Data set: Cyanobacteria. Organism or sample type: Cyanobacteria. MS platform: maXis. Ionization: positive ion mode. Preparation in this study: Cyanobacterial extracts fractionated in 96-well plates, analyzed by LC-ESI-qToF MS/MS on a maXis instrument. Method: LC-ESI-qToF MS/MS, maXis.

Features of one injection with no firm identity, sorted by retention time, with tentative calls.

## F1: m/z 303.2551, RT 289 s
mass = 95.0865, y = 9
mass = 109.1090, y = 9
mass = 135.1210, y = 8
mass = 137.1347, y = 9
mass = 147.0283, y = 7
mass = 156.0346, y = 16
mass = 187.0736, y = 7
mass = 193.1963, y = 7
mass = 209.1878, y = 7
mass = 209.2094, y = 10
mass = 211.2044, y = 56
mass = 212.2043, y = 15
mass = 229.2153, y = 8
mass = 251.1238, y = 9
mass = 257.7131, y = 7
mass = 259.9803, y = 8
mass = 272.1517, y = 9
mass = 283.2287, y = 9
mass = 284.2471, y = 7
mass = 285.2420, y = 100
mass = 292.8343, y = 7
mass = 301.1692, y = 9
Probably MG 14:0, C17H34O4, as [M+H]+. Confidence 0.89.
Peaks: 285.2420 C17H33O3+ | 229.2153 C14H29O2+ | 211.2044 C14H27O+ | 209.1878 C14H25O+ | 193.1963 C14H25+ | 95.0865 C7H11+

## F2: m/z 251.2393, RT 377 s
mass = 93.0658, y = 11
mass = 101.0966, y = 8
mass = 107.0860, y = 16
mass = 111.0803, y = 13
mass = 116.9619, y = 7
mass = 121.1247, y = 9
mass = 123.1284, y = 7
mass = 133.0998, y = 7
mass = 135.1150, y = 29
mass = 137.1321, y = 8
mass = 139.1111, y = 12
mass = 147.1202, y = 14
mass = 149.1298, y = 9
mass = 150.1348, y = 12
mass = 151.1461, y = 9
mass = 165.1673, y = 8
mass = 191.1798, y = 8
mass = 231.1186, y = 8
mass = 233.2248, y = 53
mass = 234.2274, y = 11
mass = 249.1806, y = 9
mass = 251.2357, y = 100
Best ion formula, uncertain: C17H31O+.

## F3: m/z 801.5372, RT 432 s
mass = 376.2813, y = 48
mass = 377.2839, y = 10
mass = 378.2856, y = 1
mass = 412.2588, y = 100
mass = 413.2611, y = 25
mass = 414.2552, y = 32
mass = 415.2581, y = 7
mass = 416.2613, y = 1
[2M+Na]+ of C21H40ClNO3; a weak lead is Columbamide J, CCCCCCC(Cl)CCCCC=CCCC(=O)N(C)C(CO)COC or something close to it. Another ion of the same compound would help confirm this. Confidence 0.52.
